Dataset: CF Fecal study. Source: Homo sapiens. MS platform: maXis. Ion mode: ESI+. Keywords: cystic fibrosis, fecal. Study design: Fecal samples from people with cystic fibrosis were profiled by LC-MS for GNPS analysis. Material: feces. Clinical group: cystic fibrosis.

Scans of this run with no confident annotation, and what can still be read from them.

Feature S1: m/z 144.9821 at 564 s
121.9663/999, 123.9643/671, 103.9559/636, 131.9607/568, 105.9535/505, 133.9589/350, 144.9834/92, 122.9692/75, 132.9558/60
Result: Likely inorganic or metal-containing ion.

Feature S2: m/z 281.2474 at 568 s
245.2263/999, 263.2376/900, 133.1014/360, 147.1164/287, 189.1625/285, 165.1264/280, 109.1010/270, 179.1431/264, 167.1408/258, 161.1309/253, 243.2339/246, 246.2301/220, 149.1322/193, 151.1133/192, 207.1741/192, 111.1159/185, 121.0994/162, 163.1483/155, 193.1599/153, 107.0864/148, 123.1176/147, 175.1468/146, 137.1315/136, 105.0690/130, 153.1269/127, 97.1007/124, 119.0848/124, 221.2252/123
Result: Neutral losses: H2O to 263.2376, 2 H2O to 245.2263, C2H4O2 to 221.2252. Ion C18H33O2+, likely [M+H]+ of C18H32O2; structure open.

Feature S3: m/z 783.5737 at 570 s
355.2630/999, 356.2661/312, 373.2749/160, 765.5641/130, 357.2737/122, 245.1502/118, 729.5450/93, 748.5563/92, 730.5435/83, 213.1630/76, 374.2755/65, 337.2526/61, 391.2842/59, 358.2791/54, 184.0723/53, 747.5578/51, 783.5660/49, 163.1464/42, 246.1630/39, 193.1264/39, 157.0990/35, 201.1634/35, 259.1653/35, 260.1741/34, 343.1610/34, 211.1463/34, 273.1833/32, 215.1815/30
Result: Neutral losses: H2O to 765.5641. Assigned ions: 765.5641 C48H77O7+, 373.2749 C24H37O3+, 355.2630 C24H35O2+. Tentatively CC(CCC(=O)O)C1CCC2C3C(O)CC4CC(OC(=O)CCC(C)C5CCC6C7C(O)CC8CC(O)CCC8(C)C7CC(O)C56C)CCC4(C)C3CCC12C or a related isomer (C48H78O8, [M+H]+).
Candidates for C48H78O8 [M+H]+, with the chance of each: CC(CCC(=O)O)C1CCC2C3C(O)CC4CC(OC(=O)CCC(C)C5CCC6C7C(O)CC8CC(O)CCC8(C)C7CC(O)C56C)CCC4(C)C3CCC12C: 0.24; CC(CCC(=O)OC1CCC2(C)C(C1)CC(O)C1C2CC(O)C2(C)C(C(C)CCC(=O)O)CCC12)C1CCC2C3CCC4CC(O)CCC4(C)C3CC(O)C12C: 0.12; CC(CCC(=O)OC1CCC2(C)C(C1)CC(O)C1C2CC(O)C2(C)C(C(C)CCC(=O)O)CCC12)C1CCC2C3C(O)CC4CC(O)CCC4(C)C3CCC12C: 0.07; none of these: 0.57

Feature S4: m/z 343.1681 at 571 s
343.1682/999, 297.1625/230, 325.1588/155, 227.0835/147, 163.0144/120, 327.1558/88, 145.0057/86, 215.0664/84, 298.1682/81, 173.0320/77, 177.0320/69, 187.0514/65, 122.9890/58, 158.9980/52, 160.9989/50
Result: Neutral losses: H2O to 325.1588, CH2O2 to 297.1625.

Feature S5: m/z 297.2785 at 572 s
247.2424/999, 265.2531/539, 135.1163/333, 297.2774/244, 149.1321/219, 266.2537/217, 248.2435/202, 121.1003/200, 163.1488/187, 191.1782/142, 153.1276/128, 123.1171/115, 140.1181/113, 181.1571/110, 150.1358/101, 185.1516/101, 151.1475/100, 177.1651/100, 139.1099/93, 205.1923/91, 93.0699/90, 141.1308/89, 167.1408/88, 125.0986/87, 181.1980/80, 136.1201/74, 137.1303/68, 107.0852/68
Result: Neutral losses: CH4O to 265.2531. Main product ions: 265.2531 C18H33O+, 247.2424 C18H31+. Ion C19H37O2+, likely [M+H]+ of C19H36O2; structure open. Likely class: Fatty Acyls.

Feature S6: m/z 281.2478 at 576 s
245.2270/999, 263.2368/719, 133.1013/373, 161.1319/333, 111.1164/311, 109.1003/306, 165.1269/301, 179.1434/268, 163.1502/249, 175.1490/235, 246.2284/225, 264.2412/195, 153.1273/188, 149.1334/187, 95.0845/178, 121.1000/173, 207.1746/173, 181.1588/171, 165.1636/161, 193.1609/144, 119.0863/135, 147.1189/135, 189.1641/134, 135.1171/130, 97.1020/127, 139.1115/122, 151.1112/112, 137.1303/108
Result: Neutral losses: H2O to 263.2368, 2 H2O to 245.2270. Main product ions: 263.2368 C18H31O+, 245.2270 C18H29+, 133.1013 C10H13+. Ion C18H33O2+, likely [M+H]+ of C18H32O2; structure open.

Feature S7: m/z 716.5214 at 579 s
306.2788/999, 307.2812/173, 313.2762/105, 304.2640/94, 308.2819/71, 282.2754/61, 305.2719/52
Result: Tentatively LNAPE 16:0/N-18:2, CCCCCC=CCC=CCCCCCCCC(=O)NCCOP(=O)(O)OCC(O)COC(=O)CCCCCCCCCCCCCCC or a related isomer (C39H74NO8P, [M+H]+).
Candidates for C39H74NO8P [M+H]+, with the chance of each: LNAPE 16:0/N-18:2, CCCCCC=CCC=CCCCCCCCC(=O)NCCOP(=O)(O)OCC(O)COC(=O)CCCCCCCCCCCCCCC: 0.69; CCCCCC=CCC=CCCCCCCCC(=O)NCCOP(=O)(O)OCC(COCCCCCCCCCCCCCC)OC(C)=O: 0.08; CCCCCC=CCC=CCCCCCCCC(=O)NCCOP(=O)(O)OCC(COCCCCCCCCCCC(C)C)OC(=O)CC: 0.04; none of these: 0.19

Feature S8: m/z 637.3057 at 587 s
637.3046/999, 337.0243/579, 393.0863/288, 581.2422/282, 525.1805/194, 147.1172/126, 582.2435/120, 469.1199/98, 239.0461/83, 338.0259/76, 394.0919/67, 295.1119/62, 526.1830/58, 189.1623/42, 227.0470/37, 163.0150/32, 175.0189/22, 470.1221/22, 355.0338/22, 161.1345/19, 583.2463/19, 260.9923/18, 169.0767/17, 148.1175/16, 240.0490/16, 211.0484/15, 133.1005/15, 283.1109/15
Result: Neutral losses: C4H8 to 581.2422. Main product ions: 581.2422 C29H43O8P2+, 525.1805 C25H35O8P2+, 393.0863 C15H23O8P2+, 147.1172 C11H15+. Ion formula probably C33H51O8P2+.

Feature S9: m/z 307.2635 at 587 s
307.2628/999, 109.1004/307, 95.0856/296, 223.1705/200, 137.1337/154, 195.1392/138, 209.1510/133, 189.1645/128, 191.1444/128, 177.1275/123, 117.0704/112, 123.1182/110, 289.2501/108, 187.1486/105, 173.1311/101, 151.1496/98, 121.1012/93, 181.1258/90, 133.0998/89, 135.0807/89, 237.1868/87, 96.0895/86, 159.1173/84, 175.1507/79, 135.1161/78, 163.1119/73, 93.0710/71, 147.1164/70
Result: Fragment formulas: 223.1705 C14H23O2+, 137.1337 C10H17+, 109.1004 C8H13+, 95.0856 C7H11+. Ion C20H35O2+, likely [M+H]+ of C20H34O2; structure open.

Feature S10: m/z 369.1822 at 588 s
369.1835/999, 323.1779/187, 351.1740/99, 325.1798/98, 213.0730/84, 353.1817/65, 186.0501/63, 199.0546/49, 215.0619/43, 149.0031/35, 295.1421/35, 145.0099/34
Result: Neutral losses: CH2O2 to 323.1779. Ion formula probably C21H25N2O4+. This scan alone may not settle the call.

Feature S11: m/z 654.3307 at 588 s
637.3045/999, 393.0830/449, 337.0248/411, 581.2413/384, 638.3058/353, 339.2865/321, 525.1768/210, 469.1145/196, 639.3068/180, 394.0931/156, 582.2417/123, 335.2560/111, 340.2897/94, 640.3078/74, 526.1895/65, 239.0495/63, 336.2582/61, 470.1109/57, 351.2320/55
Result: Neutral losses: NH3 to 637.3045. Candidate ion formulas, none certain: C36H47F2N3O4P+ 0.10; C40H46F2N3OS+ 0.10.

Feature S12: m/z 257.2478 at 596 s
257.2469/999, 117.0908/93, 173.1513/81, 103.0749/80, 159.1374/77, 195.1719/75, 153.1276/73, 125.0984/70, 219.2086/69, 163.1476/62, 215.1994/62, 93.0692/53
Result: Neutral losses: C3H6 to 215.1994. Fragment formulas: 215.1994 C13H27O2+, 159.1374 C9H19O2+, 117.0908 C6H13O2+, 103.0749 C5H11O2+, 93.0692 C7H9+. Ion C16H33O2+, likely [M+H]+ of C16H32O2; structure open.

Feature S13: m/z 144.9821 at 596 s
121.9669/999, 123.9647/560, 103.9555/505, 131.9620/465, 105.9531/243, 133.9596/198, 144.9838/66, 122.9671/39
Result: Likely inorganic or metal-containing ion.

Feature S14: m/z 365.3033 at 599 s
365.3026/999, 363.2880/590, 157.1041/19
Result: Ion formula probably C23H41O3+. This scan alone may not settle the call.

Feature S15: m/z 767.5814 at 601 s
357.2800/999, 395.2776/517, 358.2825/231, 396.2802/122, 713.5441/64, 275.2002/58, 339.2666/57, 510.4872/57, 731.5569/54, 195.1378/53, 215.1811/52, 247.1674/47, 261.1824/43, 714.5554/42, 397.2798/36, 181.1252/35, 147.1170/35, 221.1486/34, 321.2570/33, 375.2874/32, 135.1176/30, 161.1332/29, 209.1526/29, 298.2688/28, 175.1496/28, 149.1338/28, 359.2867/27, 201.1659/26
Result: Tentatively CC(CCC(=O)OC1CCC2(C)C(CCC3C2CC(O)C2(C)C(C(C)CCC(=O)O)CCC32)C1)C1CCC2C3CCC4CC(O)CCC4(C)C3CC(O)C12C or a related isomer (C48H78O7, [M+H]+). This scan alone may not settle the call.
Candidates for C48H78O7 [M+H]+, with the chance of each: CC(CCC(=O)OC1CCC2(C)C(C1)CC(O)C1C2CCC2(C)C(C(C)CCC(=O)O)CCC12)C1CCC2C3C(O)CC4CC(O)CCC4(C)C3CCC12C: 0.11; CC(CCC(=O)OC1CCC2(C)C(CCC3C2CC(O)C2(C)C(C(C)CCC(=O)O)CCC32)C1)C1CCC2C3CCC4CC(O)CCC4(C)C3CC(O)C12C: 0.08; CC(CCC(=O)O)C1CCC2C3C(O)CC4CC(OC(=O)CCC(C)C5CCC6C7CCC8CC(O)CCC8(C)C7CC(O)C56C)CCC4(C)C3CCC12C: 0.03; CC(CCC(=O)OC1CCC2(C)C(C1)CC(O)C1C2CCC2(C)C(C(C)CCC(=O)O)CCC12)C1CCC2C3CC(O)C4CC(O)CCC4(C)C3CCC12C: 0.03; CC(CCC(=O)OC1CC2CC(O)CCC2(C)C2CCC3(C)C(C(C)CCC(=O)O)CCC3C12)C1CCC2C3C(O)CC4CC(O)CCC4(C)C3CCC12C: 0.03; none of these: 0.72

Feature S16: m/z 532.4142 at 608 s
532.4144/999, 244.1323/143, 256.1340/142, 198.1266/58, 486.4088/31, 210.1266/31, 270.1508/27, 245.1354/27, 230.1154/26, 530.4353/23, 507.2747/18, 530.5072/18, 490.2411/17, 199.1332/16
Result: Neutral losses: CH2O2 to 486.4088. Candidate ion formulas, none certain: C31H54N3O4+ 0.14.

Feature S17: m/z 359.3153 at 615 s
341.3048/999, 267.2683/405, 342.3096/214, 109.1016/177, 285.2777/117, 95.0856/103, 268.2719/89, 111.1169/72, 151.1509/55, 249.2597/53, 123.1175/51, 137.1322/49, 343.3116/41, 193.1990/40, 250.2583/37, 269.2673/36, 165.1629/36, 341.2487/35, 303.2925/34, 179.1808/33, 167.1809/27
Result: Neutral losses: H2O to 341.3048. Assigned ions: 341.3048 C21H41O3+, 285.2777 C18H37O2+, 267.2683 C18H35O+, 111.1169 C8H15+, 109.1016 C8H13+, 95.0856 C7H11+. Likely the lipid MG 18:0 (C21H42O4, [M+H]+).

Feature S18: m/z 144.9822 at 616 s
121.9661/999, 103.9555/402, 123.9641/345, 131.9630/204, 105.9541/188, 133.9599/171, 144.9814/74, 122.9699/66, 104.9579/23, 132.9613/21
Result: Likely inorganic or metal-containing ion.

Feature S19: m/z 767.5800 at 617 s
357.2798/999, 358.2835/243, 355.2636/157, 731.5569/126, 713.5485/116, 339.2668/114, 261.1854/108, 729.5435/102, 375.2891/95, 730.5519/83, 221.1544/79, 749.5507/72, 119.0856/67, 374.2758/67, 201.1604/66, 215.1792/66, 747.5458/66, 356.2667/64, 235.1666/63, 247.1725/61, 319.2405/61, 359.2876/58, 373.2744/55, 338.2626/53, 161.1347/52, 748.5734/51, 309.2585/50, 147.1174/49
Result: Neutral losses: 2 H2O to 731.5569, 3 H2O to 713.5485. Fragments: 731.5569 C48H75O5+, 713.5485 C48H73O4+, 357.2798 C24H37O2+, 355.2636 C24H35O2+, 339.2668 C24H35O+, 261.1854 C17H25O2+. Ion C48H79O7+, likely [M+H]+ of C48H78O7; structure open.
Candidates for C48H78O7 [M+H]+, with the chance of each: CC(CCC(=O)OC1CCC2(C)C(CCC3C2CC(O)C2(C)C(C(C)CCC(=O)O)CCC32)C1)C1CCC2C3CCC4CC(O)CCC4(C)C3CC(O)C12C: 0.08; CC(CCC(=O)OC1CCC2(C)C(C1)CC(O)C1C2CCC2(C)C(C(C)CCC(=O)O)CCC12)C1CCC2C3C(O)CC4CC(O)CCC4(C)C3CCC12C: 0.04; CC(CCC(=O)OC(=O)CCC(C)C1CCC2C3C(O)CC4CC(O)CCC4(C)C3CCC12C)C1CCC2C3C(O)CC4CC(O)CCC4(C)C3CCC12C: 0.03; none of these: 0.85
